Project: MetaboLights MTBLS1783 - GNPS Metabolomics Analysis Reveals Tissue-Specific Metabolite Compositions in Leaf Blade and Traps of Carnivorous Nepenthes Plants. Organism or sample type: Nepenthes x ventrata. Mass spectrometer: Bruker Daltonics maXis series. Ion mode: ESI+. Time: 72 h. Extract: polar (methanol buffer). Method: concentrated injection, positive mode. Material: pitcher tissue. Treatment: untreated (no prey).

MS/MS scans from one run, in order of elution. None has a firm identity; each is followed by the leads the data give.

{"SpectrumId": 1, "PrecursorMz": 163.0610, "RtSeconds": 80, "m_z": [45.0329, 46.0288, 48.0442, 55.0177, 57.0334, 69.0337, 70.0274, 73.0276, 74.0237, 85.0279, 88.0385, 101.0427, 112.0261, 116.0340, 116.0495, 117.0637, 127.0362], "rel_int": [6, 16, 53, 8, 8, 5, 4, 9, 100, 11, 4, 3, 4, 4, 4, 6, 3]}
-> By mass alone: 85.0279 C4H5O2+, 73.0276 C3H5O2+, 69.0337 C4H5O+, 57.0334 C3H5O+, 55.0177 C3H3O+, 45.0329 C2H5O+.

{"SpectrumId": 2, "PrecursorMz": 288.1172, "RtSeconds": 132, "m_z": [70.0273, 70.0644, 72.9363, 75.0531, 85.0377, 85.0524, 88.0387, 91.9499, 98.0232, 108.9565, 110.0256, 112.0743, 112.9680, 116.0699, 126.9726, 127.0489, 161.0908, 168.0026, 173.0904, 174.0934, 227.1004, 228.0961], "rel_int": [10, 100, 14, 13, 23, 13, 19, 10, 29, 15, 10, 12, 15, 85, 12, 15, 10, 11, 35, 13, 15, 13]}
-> C11H18N3O6+; most likely C11H17N3O6 as [M+H]+. No structure assigned. Estimated probability 0.82.
Candidates for C11H17N3O6 [M+H]+, with the chance of each: 38% Asp-Gly-Pro, NC(CC(=O)O)C(=O)NCC(=O)N1CCCC1C(=O)O; 13% Gly-Asp-Pro, NCC(=O)NC(CC(=O)O)C(=O)N1CCCC1C(=O)O; 3% Asp-Pro-Gly, NC(CC(=O)O)C(=O)N1CCCC1C(=O)NCC(=O)O; 46% other
Peak formulas, by exact mass: m/z 116.0699 C5H10NO2+ (loss of C6H8N2O4); m/z 98.0232 C4H4NO2+ (loss of C7H14N2O4); m/z 88.0387 C3H6NO2+; m/z 70.0644 C4H8N+

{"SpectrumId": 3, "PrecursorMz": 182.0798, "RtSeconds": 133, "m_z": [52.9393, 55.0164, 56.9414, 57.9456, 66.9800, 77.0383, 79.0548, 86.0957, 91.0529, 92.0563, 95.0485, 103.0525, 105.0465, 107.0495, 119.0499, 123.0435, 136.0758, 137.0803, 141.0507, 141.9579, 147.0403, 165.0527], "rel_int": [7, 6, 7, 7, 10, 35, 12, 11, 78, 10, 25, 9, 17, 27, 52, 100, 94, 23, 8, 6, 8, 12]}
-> [M+H]+ of C9H11NO3, probably Tyrosine, NC(Cc1ccc(O)cc1)C(=O)O. Class: Carboxylic acids and derivatives. This scan alone may not settle the call. Estimated probability 0.71.
Candidates for C9H11NO3 [M+H]+, with the chance of each: 71% Tyrosine, NC(Cc1ccc(O)cc1)C(=O)O; 29% other
Peak formulas, by exact mass: m/z 136.0758 C8H10NO+ tyrosine immonium; m/z 123.0435 C7H7O2+ (loss of C2H5NO); m/z 119.0499 C8H7O+ (loss of CH5NO2); m/z 107.0495 C7H7O+ hydroxybenzyl; m/z 95.0485 C6H7O+ (piece *c1ccc(O)cc1); m/z 79.0548 C6H7+ (loss of C3H5NO3); m/z 77.0383 C6H5+ phenyl

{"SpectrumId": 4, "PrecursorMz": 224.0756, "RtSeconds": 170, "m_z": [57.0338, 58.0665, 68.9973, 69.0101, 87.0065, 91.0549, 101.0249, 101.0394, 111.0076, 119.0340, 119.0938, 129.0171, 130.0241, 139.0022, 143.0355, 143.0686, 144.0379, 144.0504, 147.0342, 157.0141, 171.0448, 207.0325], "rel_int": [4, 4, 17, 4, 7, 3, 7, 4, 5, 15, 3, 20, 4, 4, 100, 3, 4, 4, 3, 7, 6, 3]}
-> Composition C7H14NO7+; not identified further. This scan alone may not settle the call. Some main peaks are unassigned, so the spectrum may be mixed.

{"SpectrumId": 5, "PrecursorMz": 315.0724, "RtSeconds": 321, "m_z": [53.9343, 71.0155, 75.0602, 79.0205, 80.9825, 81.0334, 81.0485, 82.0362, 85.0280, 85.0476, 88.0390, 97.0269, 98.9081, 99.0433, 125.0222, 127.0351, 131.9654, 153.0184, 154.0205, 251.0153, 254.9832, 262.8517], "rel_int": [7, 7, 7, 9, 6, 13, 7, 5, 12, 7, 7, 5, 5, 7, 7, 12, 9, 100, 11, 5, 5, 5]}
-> By mass alone: 88.0390 C3H6NO2+, 85.0280 C4H5O2+, 81.0334 C5H5O+.

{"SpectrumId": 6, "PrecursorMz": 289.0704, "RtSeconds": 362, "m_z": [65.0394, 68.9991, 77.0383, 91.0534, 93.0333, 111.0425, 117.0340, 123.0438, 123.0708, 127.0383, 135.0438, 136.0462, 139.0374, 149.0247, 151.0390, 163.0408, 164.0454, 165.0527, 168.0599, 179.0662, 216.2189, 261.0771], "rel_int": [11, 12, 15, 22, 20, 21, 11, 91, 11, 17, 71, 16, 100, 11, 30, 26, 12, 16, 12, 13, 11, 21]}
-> Composition C15H13O6+; not identified further. This scan alone may not settle the call.

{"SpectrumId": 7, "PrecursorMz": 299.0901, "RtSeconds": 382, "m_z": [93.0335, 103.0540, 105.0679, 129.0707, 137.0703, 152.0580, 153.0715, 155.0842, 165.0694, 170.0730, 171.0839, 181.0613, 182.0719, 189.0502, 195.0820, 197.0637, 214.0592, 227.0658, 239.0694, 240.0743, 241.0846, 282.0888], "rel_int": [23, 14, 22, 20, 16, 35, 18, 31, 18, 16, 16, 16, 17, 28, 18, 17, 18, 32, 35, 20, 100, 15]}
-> Best ion formula, uncertain: C17H15O5+.

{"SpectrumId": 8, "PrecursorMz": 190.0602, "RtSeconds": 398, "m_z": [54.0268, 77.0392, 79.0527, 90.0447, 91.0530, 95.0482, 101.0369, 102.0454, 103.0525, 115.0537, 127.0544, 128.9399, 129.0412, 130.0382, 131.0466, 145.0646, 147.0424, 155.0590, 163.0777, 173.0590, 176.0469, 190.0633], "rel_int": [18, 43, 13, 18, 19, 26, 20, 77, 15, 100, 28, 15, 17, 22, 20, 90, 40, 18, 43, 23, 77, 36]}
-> C9H8N3O2+; most likely C9H7N3O2 as [M+H]+. No structure assigned.

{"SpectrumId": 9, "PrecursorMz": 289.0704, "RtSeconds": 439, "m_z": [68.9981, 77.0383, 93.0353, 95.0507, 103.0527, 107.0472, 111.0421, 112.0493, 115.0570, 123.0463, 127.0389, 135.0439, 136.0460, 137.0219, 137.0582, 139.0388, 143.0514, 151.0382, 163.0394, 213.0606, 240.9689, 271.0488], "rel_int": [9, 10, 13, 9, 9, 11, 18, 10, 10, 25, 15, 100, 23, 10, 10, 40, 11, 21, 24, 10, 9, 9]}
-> C15H13O6+; most likely C15H12O6 as [M+H]+. No structure assigned. Estimated probability 0.75.
Candidates, with the chance of each: 7% O=C1c2cc(O)cc(O)c2OCC1c1ccc(O)c(O)c1 as [M+H]+; 6% O=C1c2ccc(O)cc2OCC1c1cc(O)c(O)c(O)c1 as [M+H]+; 6% Epigallocatechin, Oc1cc(O)c2c(c1)OC(c1cc(O)c(O)c(O)c1)C(O)C2 as [M+H-H2O]+; 81% other
Peak formulas, by exact mass: m/z 163.0394 C9H7O3+ (loss of C6H6O3); m/z 151.0382 C8H7O3+ (loss of C7H6O3); m/z 139.0388 C7H7O3+ (loss of C8H6O3); m/z 135.0439 C8H7O2+ (loss of C7H6O4); m/z 127.0389 C6H7O3+ (loss of C9H6O3); m/z 77.0383 C6H5+

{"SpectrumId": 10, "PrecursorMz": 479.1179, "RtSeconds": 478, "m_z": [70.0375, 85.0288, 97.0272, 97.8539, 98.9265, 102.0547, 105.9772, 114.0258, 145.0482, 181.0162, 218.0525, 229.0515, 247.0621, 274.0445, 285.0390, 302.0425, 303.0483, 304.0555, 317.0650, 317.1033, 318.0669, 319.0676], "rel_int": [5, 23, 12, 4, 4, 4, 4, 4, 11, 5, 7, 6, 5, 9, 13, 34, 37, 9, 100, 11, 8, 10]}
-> Best ion formula, uncertain: C22H23O12+. This scan alone may not settle the call. Estimated probability 0.87.
Peak formulas, by exact mass: m/z 317.0650 C16H13O7+ (loss of C6H10O5); m/z 303.0483 C15H11O7+ (loss of C7H12O5); m/z 302.0425 C15H10O7+•; m/z 285.0390 C15H9O6+ (loss of C7H14O6); m/z 85.0288 C4H5O2+

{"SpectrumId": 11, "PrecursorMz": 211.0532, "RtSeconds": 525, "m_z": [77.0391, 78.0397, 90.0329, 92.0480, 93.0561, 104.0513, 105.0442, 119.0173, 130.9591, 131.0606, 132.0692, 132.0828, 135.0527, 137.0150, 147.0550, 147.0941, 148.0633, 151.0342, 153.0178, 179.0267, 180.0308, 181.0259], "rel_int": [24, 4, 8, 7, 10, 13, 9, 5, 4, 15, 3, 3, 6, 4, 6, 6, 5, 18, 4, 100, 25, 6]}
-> C9H11N2O2S+; most likely C9H10N2O2S as [M+H]+. No structure assigned. This scan alone may not settle the call. Estimated probability 0.79.
Peak formulas, by exact mass: m/z 179.0267 C8H7N2OS+ (loss of CH4O); m/z 147.0550 C8H7N2O+ (loss of CH4OS); m/z 131.0606 C8H7N2+ (loss of CH4O2S); m/z 105.0442 C6H5N2+ (loss of C3H6O2S); m/z 90.0329 C6H4N+ (loss of C3H7NO2S); m/z 77.0391 C6H5+ (loss of C3H6N2O2S)

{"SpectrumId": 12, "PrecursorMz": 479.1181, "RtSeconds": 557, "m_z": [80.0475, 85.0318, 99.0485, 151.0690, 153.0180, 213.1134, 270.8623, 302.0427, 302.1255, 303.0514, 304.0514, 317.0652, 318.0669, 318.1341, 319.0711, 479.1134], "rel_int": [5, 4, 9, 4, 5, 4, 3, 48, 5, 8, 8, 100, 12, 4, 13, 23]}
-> Composition C22H23O12+; not identified further. Class: Flavonoids. This scan alone may not settle the call. Estimated probability 0.98.
Peak formulas, by exact mass: m/z 479.1134 precursor; m/z 317.0652 C16H13O7+ (loss of C6H10O5); m/z 302.0427 C15H10O7+•; m/z 153.0180 C7H5O4+

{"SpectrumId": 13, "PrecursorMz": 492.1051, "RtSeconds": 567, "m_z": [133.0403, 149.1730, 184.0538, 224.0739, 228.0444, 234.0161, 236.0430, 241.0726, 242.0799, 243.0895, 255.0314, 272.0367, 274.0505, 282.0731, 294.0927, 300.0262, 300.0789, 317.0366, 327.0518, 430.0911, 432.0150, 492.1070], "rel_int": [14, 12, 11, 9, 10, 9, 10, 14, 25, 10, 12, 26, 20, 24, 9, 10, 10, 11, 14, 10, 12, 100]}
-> Formula candidates: C21H22N3O9S+ (90% of fragment height).

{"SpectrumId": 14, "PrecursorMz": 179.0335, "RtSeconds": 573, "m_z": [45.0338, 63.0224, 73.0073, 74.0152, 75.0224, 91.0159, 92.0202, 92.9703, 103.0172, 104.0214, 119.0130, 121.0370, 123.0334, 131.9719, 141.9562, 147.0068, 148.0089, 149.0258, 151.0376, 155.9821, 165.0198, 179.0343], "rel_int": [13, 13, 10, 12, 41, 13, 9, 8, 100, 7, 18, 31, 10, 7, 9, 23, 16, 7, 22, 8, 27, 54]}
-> Best ion formula, uncertain: C9H7O4+. Estimated probability 0.88.
Peak formulas, by exact mass: m/z 179.0343 precursor; m/z 63.0224 C5H3+ (loss of C4H4O4)

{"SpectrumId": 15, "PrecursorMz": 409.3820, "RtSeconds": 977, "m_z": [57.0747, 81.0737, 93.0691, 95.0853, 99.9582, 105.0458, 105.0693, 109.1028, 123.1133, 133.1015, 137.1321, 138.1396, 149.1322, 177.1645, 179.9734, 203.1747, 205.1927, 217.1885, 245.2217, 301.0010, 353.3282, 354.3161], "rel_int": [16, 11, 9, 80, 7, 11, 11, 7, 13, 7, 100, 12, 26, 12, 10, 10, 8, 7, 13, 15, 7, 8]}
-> C30H49+; most likely C30H50O as [M+H-H2O]+. No structure assigned. This scan alone may not settle the call. Estimated probability 0.77.
Peak formulas, by exact mass: m/z 177.1645 C13H21+; m/z 149.1322 C11H17+; m/z 137.1321 C10H17+; m/z 133.1015 C10H13+; m/z 105.0693 C8H9+; m/z 95.0853 C7H11+; m/z 93.0691 C7H9+

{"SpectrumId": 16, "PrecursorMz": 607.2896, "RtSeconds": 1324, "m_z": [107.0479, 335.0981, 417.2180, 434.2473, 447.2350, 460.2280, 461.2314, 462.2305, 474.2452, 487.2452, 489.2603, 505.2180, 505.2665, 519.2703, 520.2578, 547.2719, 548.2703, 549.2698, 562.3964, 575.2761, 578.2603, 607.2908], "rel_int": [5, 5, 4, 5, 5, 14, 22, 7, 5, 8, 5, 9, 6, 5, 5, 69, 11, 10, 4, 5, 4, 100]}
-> Best ion formula, uncertain: C36H39N4O5+. Class: Tetrapyrroles and derivatives. Estimated probability 0.82.
Peak formulas, by exact mass: m/z 607.2908 precursor; m/z 547.2719 C34H35N4O3+ (loss of C2H4O2); m/z 520.2578 C33H34N3O3+ (loss of C3H5NO2); m/z 487.2452 C31H35O5+ (loss of C5H4N4); m/z 462.2305 C31H30N2O2+•; m/z 460.2280 C32H30NO2+ (loss of C4H9N3O3); m/z 434.2473 C31H32NO+ (loss of C5H7N3O4); m/z 417.2180 C26H29N2O3+ (loss of C10H10N2O2)

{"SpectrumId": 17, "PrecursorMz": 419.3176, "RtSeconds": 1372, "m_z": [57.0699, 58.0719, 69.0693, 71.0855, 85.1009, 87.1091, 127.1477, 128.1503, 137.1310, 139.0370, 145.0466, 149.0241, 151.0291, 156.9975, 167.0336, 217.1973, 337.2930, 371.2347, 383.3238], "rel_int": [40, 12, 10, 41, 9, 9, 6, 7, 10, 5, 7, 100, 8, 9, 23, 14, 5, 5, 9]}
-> By mass alone: 127.1477 C9H19+, 85.1009 C6H13+, 71.0855 C5H11+, 69.0693 C5H9+, 57.0699 C4H9+.

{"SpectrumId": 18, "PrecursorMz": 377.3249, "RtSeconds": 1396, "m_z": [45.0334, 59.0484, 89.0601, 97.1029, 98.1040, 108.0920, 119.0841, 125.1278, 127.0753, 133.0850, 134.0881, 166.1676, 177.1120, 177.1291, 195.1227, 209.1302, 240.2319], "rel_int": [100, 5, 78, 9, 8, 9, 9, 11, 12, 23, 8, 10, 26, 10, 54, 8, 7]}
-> C21H45O5+; most likely C21H44O5 as [M+H]+. No structure assigned. Class: Organooxygen compounds. Estimated probability 0.87.
Candidates for C21H44O5 [M+H]+, with the chance of each: 44% 2-[2-[2-(2-tridecoxyethoxy)ethoxy]ethoxy]ethanol, CCCCCCCCCCCCCOCCOCCOCCOCCO; 4% 2-[2-[2-[2-(11-methyldodecoxy)ethoxy]ethoxy]ethoxy]ethanol, CC(C)CCCCCCCCCCOCCOCCOCCOCCO; 52% other
Peak formulas, by exact mass: m/z 195.1227 C8H19O5+ (loss of C13H26); m/z 127.0753 C7H11O2+; m/z 59.0484 C3H7O+; m/z 45.0334 C2H5O+

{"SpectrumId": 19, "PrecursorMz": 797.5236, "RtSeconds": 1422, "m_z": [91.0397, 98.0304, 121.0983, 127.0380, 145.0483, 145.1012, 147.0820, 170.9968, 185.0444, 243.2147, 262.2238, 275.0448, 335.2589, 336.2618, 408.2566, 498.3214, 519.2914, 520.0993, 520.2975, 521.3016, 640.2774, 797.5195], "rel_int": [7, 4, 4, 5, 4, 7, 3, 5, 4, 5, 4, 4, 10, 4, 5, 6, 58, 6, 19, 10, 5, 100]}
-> By mass alone: 145.1012 C11H13+, 91.0397 C3H7O3+.

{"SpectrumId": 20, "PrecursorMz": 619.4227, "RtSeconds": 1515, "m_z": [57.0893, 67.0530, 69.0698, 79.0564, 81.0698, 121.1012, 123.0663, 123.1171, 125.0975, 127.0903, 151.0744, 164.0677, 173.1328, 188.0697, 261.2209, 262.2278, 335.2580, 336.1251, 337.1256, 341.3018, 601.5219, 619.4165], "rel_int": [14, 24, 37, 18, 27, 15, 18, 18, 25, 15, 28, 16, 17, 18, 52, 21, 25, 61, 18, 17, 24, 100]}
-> By mass alone: 173.1328 C13H17+, 123.1171 C9H15+, 121.1012 C9H13+, 81.0698 C6H9+, 69.0698 C5H9+.

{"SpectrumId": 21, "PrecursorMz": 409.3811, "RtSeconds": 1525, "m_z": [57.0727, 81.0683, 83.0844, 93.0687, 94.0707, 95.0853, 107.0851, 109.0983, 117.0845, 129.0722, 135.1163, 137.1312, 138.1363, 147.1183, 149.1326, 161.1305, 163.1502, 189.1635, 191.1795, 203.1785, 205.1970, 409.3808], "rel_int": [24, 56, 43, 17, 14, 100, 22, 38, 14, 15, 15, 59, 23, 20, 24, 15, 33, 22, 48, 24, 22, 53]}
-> Composition C30H49+; not identified further.

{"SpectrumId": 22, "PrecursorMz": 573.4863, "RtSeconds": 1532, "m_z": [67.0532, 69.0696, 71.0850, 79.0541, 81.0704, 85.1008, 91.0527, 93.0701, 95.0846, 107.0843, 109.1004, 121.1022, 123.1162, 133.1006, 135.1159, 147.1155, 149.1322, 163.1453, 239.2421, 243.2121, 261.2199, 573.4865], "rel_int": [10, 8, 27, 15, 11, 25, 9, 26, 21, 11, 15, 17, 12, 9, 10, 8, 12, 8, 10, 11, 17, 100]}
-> Best ion formula, uncertain: C37H65O4+. Estimated probability 0.84.
Peak formulas, by exact mass: m/z 573.4865 precursor; m/z 261.2199 C18H29O+; m/z 149.1322 C11H17+; m/z 135.1159 C10H15+; m/z 133.1006 C10H13+; m/z 123.1162 C9H15+; m/z 109.1004 C8H13+; m/z 95.0846 C7H11+; m/z 93.0701 C7H9+; m/z 85.1008 C6H13+; m/z 81.0704 C6H9+; m/z 79.0541 C6H7+; m/z 71.0850 C5H11+; m/z 69.0696 C5H9+; m/z 67.0532 C5H7+
